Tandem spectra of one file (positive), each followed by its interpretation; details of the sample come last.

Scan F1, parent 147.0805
123.9646 100
147.0807 63 C10H11O+ precursor
91.0544 48 C7H7+ (C3H4O lost)
119.0857 48 C9H11+ (CO lost)
105.0701 30 C8H9+ (C2H2O lost)
117.0701 9 C9H9+ (CH2O lost)
107.0493 9 C7H7O+ (C3H4 lost)
105.9539 7
119.0494 6 C8H7O+ (C2H4 lost)
79.0546 5 C6H7+ (C4H4O lost)
132.0571 4
103.0543 4
129.0698 4
84.0446 2
85.0286 2
95.0493 2
82.9376 1
93.0700 1
115.0544 1
104.0623 1
83.0494 1
145.0652 1
Annotation?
Ion formula probably C10H11O+. RT = 671 s

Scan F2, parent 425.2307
425.2328 100 C24H34NaO5+ precursor
123.0416 25 C5H8NaO2+
181.0842 15 C8H14NaO3+
295.1513 14 C14H24NaO5+
81.0703 13 C6H9+
367.2461 12
80.9483 11
384.2147 11
229.0750 11
337.1613 10
402.2275 9
133.1009 6 C10H13+
107.0855 5 C8H11+
95.0856 5 C7H11+
109.1015 5 C8H13+
195.0995 5 C9H16NaO3+
123.0807 5 C8H11O+
223.0952 5 C10H16NaO4+
247.0860 4
123.1165 4 C9H15+
193.0834 4 C9H14NaO3+
169.0473 4 C6H10NaO4+
Which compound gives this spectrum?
Ion formula probably C24H34NaO5+. RT = 646 s

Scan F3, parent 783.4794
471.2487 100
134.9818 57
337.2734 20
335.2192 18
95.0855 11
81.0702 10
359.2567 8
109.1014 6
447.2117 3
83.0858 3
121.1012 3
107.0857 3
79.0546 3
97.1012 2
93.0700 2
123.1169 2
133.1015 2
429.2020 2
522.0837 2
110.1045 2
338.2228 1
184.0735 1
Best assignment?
Fragments with one fitting formula: 109.1014 C8H13+, 95.0855 C7H11+, 81.0702 C6H9+. RT = 847 s

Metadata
Source given for the study: Solanum lycopersicum
Acquired on: Q Exactive
Sample: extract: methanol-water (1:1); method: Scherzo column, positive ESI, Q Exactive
Study: Tomato Endophyte Positive Mode
